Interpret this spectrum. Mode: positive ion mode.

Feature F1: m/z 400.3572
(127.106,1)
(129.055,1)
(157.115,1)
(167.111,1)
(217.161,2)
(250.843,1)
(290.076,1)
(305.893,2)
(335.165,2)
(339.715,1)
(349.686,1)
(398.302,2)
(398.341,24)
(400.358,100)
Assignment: Best ion formula, uncertain: C27H46NO+. RT = 251 s

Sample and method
Organism or sample type: Homo sapiens
Mass spectrometer: maXis
Preparation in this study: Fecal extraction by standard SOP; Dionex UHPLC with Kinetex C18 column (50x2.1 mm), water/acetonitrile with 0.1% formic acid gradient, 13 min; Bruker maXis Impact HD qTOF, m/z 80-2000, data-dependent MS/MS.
Material: feces
Study: Danone fermentation study
Keywords: fecal, fermentation, fermented foods
